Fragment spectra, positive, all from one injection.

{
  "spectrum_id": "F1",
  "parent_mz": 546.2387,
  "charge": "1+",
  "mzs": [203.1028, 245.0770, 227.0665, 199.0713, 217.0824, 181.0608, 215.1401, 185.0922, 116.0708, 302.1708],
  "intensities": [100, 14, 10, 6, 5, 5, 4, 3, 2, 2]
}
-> Best ion formula, uncertain: C22H36N5O11+. This scan alone may not settle the call. Confidence 0.83. Eluted at 50 s.
Peak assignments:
245.0770 C9H13N2O6+
227.0665 C9H11N2O5+
217.0824 C8H13N2O5+
203.1028 C8H15N2O4+
199.0713 C8H11N2O4+
181.0608 C8H9N2O3+

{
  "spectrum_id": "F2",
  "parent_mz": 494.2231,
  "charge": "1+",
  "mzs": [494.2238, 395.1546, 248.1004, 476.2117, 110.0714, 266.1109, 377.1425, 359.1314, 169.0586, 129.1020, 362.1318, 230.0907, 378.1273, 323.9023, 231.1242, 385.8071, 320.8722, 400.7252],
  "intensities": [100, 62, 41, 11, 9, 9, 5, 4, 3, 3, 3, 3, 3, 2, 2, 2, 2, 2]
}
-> Ion C20H33N5NaO8+, likely [M+Na]+ of C20H33N5O8; structure open. Confidence 0.81. Eluted at 68 s.
Peak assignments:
494.2238 C20H33N5NaO8+ (precursor)
476.2117 C20H31N5NaO7+ (loss of H2O)
377.1425 C15H22N4NaO6+
359.1314 C15H20N4NaO5+
230.0907 C10H13N3NaO2+
169.0586 C5H10N2NaO3+
129.1020 C6H13N2O+
110.0714 C5H8N3+

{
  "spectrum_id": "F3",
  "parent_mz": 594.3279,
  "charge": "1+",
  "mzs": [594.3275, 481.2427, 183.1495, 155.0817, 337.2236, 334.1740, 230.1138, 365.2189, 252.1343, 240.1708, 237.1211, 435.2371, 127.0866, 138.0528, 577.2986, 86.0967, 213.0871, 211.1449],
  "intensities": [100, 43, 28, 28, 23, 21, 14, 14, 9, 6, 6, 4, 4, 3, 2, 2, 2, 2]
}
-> [M+H]+ of C27H43N7O8; a weak lead is CCC(C)C(NC(=O)C1CCCN1C(=O)CNC(=O)C1CCCN1)C(=O)N1CCCC1C(=O)NC(CC(N)=O)C(=O)O or something close to it. Confidence 0.66. Eluted at 175 s.
Peak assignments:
594.3275 C27H44N7O8+ (precursor)
577.2986 C27H41N6O8+ (loss of NH3)
252.1343 C12H18N3O3+
240.1708 C12H22N3O2+
211.1449 C11H19N2O2+
183.1495 C10H19N2O+
155.0817 C7H11N2O2+
127.0866 C6H11N2O+
86.0967 C5H12N+
Possible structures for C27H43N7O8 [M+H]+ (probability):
CCC(C)C(NC(=O)C1CCCN1C(=O)CNC(=O)C1CCCN1)C(=O)N1CCCC1C(=O)NC(CC(N)=O)C(=O)O: 66%
CC(C)CC(NC(=O)C1CCCN1C(=O)CNC(=O)C1CCCN1)C(=O)N1CCCC1C(=O)NC(CC(N)=O)C(=O)O (in silico): 4%
something else: 30%

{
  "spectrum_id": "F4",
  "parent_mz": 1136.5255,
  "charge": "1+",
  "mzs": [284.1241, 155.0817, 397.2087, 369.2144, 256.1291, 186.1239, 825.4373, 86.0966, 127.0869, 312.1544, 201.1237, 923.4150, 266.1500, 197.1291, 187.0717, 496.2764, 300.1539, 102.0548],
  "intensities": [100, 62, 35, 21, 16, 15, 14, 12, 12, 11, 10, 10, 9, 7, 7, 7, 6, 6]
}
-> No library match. No confident formula. Small ions: 102.0548 C4H8NO2+, 86.0966 C5H12N+. Eluted at 158 s.

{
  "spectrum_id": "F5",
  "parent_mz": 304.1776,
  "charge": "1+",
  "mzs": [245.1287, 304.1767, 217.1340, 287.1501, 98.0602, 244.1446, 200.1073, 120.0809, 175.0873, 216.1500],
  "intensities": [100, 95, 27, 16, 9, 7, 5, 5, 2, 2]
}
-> [M+H]+ of C15H21N5O2; probably N=C(N)NCCCC1NC(=O)C(Cc2ccccc2)NC1=O or a near isomer. Likely class: Carboxylic acids and derivatives. Confidence 0.75. Eluted at 59 s.
Peak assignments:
304.1767 C15H22N5O2+ (precursor)
287.1501 C15H19N4O2+ (loss of NH3)
245.1287 C14H17N2O2+ (loss of CH5N3)
244.1446 C14H18N3O+ (loss of CH4N2O)
217.1340 C13H17N2O+ (loss of C2H5N3O)
200.1073 C13H14NO+
120.0809 C8H10N+
98.0602 C5H8NO+
Possible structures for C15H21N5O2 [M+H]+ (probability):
N=C(N)NCCCC1NC(=O)C(Cc2ccccc2)NC1=O: 75%
something else: 25%

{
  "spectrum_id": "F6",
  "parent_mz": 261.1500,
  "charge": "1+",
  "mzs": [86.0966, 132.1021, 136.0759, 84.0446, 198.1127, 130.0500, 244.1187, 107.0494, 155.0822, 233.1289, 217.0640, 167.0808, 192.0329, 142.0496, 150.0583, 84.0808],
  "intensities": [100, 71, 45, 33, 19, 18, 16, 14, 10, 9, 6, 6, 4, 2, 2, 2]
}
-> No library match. No confident formula. Eluted at 61 s.

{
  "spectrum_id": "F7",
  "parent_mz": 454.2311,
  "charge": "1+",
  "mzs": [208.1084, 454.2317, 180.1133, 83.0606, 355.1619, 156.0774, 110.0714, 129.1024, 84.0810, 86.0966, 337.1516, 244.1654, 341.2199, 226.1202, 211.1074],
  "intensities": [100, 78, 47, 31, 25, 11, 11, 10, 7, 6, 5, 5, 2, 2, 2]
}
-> Best ion formula, uncertain: C20H32N5O7+. Confidence 0.69. Eluted at 68 s.
Peak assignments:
454.2317 C20H32N5O7+ (precursor)
355.1619 C15H23N4O6+ (loss of C5H9NO)
337.1516 C15H21N4O5+
244.1654 C11H22N3O3+
208.1084 C10H14N3O2+
180.1133 C9H14N3O+
156.0774 C6H10N3O2+
129.1024 C6H13N2O+
110.0714 C5H8N3+
86.0966 C5H12N+
84.0810 C5H10N+
83.0606 C4H7N2+

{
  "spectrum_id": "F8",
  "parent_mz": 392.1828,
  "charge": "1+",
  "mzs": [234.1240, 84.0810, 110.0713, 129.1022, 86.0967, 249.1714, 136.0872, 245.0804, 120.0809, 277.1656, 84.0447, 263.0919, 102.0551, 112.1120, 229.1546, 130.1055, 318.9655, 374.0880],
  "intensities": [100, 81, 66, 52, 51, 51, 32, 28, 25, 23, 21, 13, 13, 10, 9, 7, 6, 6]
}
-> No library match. Ranked ion formulas (unconfirmed): C19H26N3O6+ 0.16. Small ions: 120.0809 C8H10N+, 112.1120 C7H14N+, 102.0551 C4H8NO2+, 86.0967 C5H12N+, 84.0810 C5H10N+, 84.0447 C4H6NO+. Eluted at 30 s.

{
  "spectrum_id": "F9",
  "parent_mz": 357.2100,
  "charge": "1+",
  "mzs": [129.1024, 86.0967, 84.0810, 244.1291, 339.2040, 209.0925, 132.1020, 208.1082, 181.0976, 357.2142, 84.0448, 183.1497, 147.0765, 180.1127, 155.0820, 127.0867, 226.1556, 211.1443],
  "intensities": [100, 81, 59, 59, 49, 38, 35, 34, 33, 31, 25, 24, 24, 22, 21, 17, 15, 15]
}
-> Best ion formula, uncertain: C16H29N4O5+. Confidence 0.76. Eluted at 58 s.
Peak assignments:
357.2142 C16H29N4O5+ (precursor)
339.2040 C16H27N4O4+ (loss of H2O)
244.1291 C10H18N3O4+
226.1556 C11H20N3O2+
211.1443 C11H19N2O2+
209.0925 C10H13N2O3+
208.1082 C10H14N3O2+
183.1497 C10H19N2O+
181.0976 C9H13N2O2+
180.1127 C9H14N3O+
155.0820 C7H11N2O2+
147.0765 C5H11N2O3+
132.1020 C6H14NO2+
129.1024 C6H13N2O+
127.0867 C6H11N2O+
86.0967 C5H12N+
84.0810 C5H10N+
84.0448 C4H6NO+

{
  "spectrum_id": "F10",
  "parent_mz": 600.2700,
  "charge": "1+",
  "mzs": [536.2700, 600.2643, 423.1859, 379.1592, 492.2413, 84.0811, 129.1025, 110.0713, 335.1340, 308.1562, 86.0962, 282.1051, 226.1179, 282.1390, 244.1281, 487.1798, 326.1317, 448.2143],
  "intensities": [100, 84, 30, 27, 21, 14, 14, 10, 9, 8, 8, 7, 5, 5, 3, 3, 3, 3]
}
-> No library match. No confident formula. Small ions: 86.0962 C5H12N+, 84.0811 C5H10N+. Eluted at 102 s.

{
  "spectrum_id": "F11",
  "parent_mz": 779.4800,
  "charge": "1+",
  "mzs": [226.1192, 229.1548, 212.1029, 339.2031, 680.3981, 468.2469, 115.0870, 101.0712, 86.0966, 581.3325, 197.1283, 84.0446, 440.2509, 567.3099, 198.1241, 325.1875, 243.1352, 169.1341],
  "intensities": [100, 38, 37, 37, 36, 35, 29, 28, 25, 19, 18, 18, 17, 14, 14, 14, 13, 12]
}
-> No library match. No confident formula. Small ions: 115.0870 C5H11N2O+, 101.0712 C4H9N2O+, 86.0966 C5H12N+, 84.0446 C4H6NO+. Eluted at 160 s.

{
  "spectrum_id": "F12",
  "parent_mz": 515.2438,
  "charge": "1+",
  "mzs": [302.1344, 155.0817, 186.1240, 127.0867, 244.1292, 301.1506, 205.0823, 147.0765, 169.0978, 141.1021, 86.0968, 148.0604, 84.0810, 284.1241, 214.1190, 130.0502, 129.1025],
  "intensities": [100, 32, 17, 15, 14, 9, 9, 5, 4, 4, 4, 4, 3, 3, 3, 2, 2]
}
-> Ion C21H35N6O9+, likely [M+H]+ of C21H34N6O9; structure open. Likely class: Carboxylic acids and derivatives. This scan alone may not settle the call. Confidence 0.85. Eluted at 42 s.
Peak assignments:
302.1344 C12H20N3O6+
244.1292 C10H18N3O4+
186.1240 C8H16N3O2+
169.0978 C8H13N2O2+
155.0817 C7H11N2O2+
147.0765 C5H11N2O3+
141.1021 C7H13N2O+
127.0867 C6H11N2O+
86.0968 C5H12N+
Possible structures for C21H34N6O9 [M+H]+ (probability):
CC(C)C(NC(=O)C(N)CC(N)=O)C(=O)N1CCCC1C(=O)NCC(=O)NC(CCC(=O)O)C(=O)O (in silico): 17%
something else: 83%

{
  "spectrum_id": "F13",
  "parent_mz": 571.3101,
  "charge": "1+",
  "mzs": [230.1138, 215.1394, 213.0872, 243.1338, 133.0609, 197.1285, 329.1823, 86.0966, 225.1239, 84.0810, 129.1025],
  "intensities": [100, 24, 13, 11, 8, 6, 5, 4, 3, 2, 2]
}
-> [M+H]+ of C25H42N6O9; a weak lead is CCC(C)C(NC(=O)C(N)CCC(=O)O)C(=O)NC(C(=O)N1CCCC1C(=O)NC(CC(N)=O)C(=O)O)C(C)C or something close to it. Likely class: Polypeptides. Confidence 0.53. Eluted at 94 s.
Peak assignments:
230.1138 C9H16N3O4+
215.1394 C10H19N2O3+
197.1285 C10H17N2O2+
133.0609 C4H9N2O3+
86.0966 C5H12N+
Possible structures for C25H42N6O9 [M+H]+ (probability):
CCC(C)C(NC(=O)C(N)CCC(=O)O)C(=O)NC(C(=O)N1CCCC1C(=O)NC(CC(N)=O)C(=O)O)C(C)C: 28%
something else: 72%

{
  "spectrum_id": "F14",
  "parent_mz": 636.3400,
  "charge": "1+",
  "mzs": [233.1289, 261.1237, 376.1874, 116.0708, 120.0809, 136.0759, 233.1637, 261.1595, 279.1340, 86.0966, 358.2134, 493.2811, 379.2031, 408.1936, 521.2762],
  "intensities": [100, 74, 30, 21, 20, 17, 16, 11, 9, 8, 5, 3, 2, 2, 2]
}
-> Ion C34H46N5O7+, likely [M+H]+ of C34H45N5O7; structure open. This scan alone may not settle the call. Confidence 0.93. Eluted at 164 s.
Peak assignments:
376.1874 C19H26N3O5+
358.2134 C20H28N3O3+
279.1340 C14H19N2O4+
261.1595 C15H21N2O2+
261.1237 C14H17N2O3+
233.1289 C13H17N2O2+
136.0759 C8H10NO+
120.0809 C8H10N+
116.0708 C5H10NO2+
86.0966 C5H12N+
Possible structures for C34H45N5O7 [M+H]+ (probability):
CC(C)CC(NC(=O)C(N)Cc1ccccc1)C(=O)N1CCCC1C(=O)NC(Cc1ccc(O)cc1)C(=O)N1CCCC1C(=O)O (in silico): 5%
CCC(C)C(NC(=O)C(N)Cc1ccccc1)C(=O)N1CCCC1C(=O)NC(Cc1ccc(O)cc1)C(=O)N1CCCC1C(=O)O (in silico): 5%
something else: 90%

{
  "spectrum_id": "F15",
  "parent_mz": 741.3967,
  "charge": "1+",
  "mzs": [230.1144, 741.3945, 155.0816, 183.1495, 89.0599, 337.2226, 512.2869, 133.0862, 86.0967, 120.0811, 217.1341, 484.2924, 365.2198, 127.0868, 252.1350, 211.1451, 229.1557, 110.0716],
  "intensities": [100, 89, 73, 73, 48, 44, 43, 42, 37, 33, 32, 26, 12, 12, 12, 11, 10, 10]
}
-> Best ion formula, uncertain: C36H53N8O9+. Confidence 0.55. Eluted at 156 s.
Peak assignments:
741.3945 C36H53N8O9+ (precursor)
252.1350 C12H18N3O3+
229.1557 C11H21N2O3+
217.1341 C13H17N2O+
211.1451 C11H19N2O2+
183.1495 C10H19N2O+
155.0816 C7H11N2O2+
127.0868 C6H11N2O+
120.0811 C8H10N+
110.0716 C5H8N3+
86.0967 C5H12N+
Possible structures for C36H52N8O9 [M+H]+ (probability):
CCC(C)C(NC(=O)C1CCCN1C(=O)CNC(=O)C1CCCN1C(=O)C(N)Cc1ccccc1)C(=O)N1CCCC1C(=O)NC(CC(N)=O)C(=O)O: 30%
something else: 70%

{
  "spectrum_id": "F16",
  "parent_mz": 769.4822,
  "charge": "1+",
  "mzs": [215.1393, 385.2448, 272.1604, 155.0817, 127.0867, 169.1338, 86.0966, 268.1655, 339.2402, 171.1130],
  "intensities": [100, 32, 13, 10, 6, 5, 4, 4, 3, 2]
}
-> Best ion formula, uncertain: C36H65N8O10+. Confidence 0.77. Eluted at 115 s.
Peak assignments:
268.1655 C13H22N3O3+
215.1393 C10H19N2O3+
169.1338 C9H17N2O+
155.0817 C7H11N2O2+
127.0867 C6H11N2O+
86.0966 C5H12N+
Possible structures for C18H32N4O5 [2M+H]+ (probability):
CC(C)CC(N)C(=O)NCC(=O)N1CCCC1C(=O)NC(C(=O)O)C(C)C (in silico): 15%
something else: 85%

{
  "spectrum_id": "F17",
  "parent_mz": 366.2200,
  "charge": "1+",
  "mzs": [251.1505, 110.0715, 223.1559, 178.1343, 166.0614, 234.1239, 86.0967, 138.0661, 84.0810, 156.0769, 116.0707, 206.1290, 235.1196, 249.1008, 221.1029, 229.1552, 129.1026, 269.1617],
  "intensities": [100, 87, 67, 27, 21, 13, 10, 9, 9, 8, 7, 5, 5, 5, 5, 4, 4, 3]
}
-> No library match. No confident formula. Small ions: 116.0707 C5H10NO2+, 86.0967 C5H12N+, 84.0810 C5H10N+. Eluted at 41 s.

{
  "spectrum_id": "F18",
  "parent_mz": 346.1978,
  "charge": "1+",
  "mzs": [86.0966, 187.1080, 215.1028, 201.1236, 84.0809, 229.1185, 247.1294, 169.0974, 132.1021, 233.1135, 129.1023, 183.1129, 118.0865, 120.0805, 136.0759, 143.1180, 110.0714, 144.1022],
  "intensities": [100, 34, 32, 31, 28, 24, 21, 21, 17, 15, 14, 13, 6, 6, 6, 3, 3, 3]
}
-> [M+H]+ of C15H27N3O6; a weak lead is Leu-Asp-Val, CC(C)CC(N)C(=O)NC(CC(=O)O)C(=O)NC(C(=O)O)C(C)C or something close to it. Confidence 0.50. Eluted at 109 s.
Peak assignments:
247.1294 C10H19N2O5+ (loss of C5H9NO)
233.1135 C9H17N2O5+
229.1185 C10H17N2O4+
215.1028 C9H15N2O4+
201.1236 C9H17N2O3+
187.1080 C8H15N2O3+
183.1129 C9H15N2O2+
169.0974 C8H13N2O2+
136.0759 C8H10NO+
132.1021 C6H14NO2+
129.1023 C6H13N2O+
120.0805 C8H10N+
118.0865 C5H12NO2+
86.0966 C5H12N+
84.0809 C5H10N+

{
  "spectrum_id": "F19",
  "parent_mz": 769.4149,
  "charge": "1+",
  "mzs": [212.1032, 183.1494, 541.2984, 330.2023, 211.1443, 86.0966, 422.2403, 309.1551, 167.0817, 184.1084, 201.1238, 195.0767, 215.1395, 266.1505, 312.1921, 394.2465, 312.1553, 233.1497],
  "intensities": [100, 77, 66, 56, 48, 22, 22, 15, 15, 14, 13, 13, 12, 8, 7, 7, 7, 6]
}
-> Ion C34H57N8O12+, likely [M+H]+ of C34H56N8O12; structure open. This scan alone may not settle the call. Confidence 0.84. Eluted at 140 s.
Peak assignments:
266.1505 C13H20N3O3+
215.1395 C10H19N2O3+
212.1032 C9H14N3O3+
211.1443 C11H19N2O2+
201.1238 C9H17N2O3+
195.0767 C9H11N2O3+
184.1084 C8H14N3O2+
183.1494 C10H19N2O+
167.0817 C8H11N2O2+
86.0966 C5H12N+

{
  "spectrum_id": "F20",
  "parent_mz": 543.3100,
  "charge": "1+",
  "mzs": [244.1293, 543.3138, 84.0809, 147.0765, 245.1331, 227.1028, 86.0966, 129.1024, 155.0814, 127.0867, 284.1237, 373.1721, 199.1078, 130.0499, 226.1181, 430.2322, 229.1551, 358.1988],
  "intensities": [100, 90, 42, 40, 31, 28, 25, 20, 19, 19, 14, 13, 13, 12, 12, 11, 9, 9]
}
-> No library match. No confident formula. Small ions: 130.0499 C5H8NO3+, 86.0966 C5H12N+, 84.0809 C5H10N+. Eluted at 90 s.

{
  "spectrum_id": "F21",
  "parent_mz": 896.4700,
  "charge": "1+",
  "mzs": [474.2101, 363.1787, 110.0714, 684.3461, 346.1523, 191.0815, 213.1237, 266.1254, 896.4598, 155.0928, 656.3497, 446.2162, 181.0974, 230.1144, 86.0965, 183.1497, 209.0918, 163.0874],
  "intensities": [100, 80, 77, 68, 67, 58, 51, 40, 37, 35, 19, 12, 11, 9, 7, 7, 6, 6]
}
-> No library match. No confident formula. Small ions: 86.0965 C5H12N+. Eluted at 143 s.

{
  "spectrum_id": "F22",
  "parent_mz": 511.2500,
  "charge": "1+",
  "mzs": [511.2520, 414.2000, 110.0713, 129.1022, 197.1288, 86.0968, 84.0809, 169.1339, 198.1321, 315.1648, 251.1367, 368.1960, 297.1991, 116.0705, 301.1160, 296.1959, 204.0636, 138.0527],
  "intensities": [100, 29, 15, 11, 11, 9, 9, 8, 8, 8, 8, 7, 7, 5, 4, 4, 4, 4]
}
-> Ion C25H36N4NaO6+, likely [M+Na]+ of C25H36N4O6; structure open. Another ion of the same compound would help confirm this. Confidence 0.79. Eluted at 137 s.
Peak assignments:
511.2520 C25H36N4NaO6+ (precursor)
204.0636 C9H11NNaO3+
197.1288 C10H17N2O2+
169.1339 C9H17N2O+
138.0527 C5H9NNaO2+
129.1022 C6H13N2O+
116.0705 C5H10NO2+
110.0713 C5H8N3+
86.0968 C5H12N+
84.0809 C5H10N+

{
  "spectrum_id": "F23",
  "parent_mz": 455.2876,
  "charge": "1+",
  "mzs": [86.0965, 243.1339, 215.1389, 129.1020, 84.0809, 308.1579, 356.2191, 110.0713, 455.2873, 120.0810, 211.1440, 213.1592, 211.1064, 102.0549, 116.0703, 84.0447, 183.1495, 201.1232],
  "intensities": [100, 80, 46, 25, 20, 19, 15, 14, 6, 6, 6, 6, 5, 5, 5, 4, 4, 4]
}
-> Ion C22H39N4O6+, likely [M+H]+ of C22H38N4O6; structure open. Likely class: Carboxylic acids and derivatives. Confidence 0.77. Eluted at 141 s.
Peak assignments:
455.2873 C22H39N4O6+ (precursor)
356.2191 C17H30N3O5+ (loss of C5H9NO)
243.1339 C11H19N2O4+
215.1389 C10H19N2O3+
213.1592 C11H21N2O2+
211.1440 C11H19N2O2+
211.1064 C10H15N2O3+
129.1020 C6H13N2O+
120.0810 C8H10N+
116.0703 C5H10NO2+
110.0713 C5H8N3+
102.0549 C4H8NO2+
86.0965 C5H12N+
84.0809 C5H10N+
Possible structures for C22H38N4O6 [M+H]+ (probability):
CCC(C)C1NC(=O)C(CCC(=O)O)NC(=O)C(C(C)CC)NC(=O)C(C(C)C)NC1=O (in silico): 5%
CCC(C)C1NC(=O)C(CCC(=O)O)NC(=O)C(C(C)C)NC(=O)C(C(C)CC)NC1=O (in silico): 3%
CCC(C)C1NC(=O)C(CCC(=O)O)NC(=O)C(CC(C)C)NC(=O)C(C(C)C)NC1=O (in silico): 3%
something else: 89%

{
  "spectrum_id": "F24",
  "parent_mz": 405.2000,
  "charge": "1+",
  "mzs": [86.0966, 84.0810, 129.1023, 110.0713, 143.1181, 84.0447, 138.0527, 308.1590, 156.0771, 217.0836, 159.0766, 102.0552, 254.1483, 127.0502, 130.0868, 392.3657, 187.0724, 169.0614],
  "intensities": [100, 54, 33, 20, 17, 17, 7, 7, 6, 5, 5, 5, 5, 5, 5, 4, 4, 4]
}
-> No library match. No confident formula. Small ions: 86.0966 C5H12N+, 84.0810 C5H10N+, 84.0447 C4H6NO+. Eluted at 31 s.

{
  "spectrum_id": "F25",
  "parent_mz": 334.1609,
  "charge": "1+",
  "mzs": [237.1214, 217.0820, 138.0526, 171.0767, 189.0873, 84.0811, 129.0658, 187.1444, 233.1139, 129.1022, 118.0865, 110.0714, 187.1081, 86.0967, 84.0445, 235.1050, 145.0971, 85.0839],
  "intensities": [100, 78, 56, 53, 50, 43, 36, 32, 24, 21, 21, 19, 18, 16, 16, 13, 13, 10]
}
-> [M+H]+ of C13H23N3O7; a weak lead is Thr-Asp-Val, CC(C)C(NC(=O)C(CC(=O)O)NC(=O)C(N)C(C)O)C(=O)O or something close to it. Confidence 0.51. Eluted at 30 s.
Peak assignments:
233.1139 C9H17N2O5+
217.0820 C8H13N2O5+
189.0873 C7H13N2O4+
187.1444 C9H19N2O2+
187.1081 C8H15N2O3+
171.0767 C7H11N2O3+
145.0971 C6H13N2O2+
129.1022 C6H13N2O+
129.0658 C5H9N2O2+
118.0865 C5H12NO2+
110.0714 C5H8N3+
86.0967 C5H12N+
84.0811 C5H10N+
84.0445 C4H6NO+
Possible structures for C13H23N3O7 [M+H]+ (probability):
Thr-Asp-Val, CC(C)C(NC(=O)C(CC(=O)O)NC(=O)C(N)C(C)O)C(=O)O: 37%
something else: 63%

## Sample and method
Source: Bacillus subtilis
Acquired on: Q Exactive
Study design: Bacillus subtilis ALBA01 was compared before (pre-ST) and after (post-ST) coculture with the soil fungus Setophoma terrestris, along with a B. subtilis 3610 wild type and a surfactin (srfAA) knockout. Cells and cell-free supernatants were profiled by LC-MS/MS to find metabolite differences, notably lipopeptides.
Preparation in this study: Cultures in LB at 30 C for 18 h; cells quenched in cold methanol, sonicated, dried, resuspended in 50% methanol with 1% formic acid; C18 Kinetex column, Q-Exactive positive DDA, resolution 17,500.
Strain: NCBI 3610
Genotype: wild type
Material: whole cells
Medium: LB
Dataset: Bacilus subtilis fungus interaction II
Accession: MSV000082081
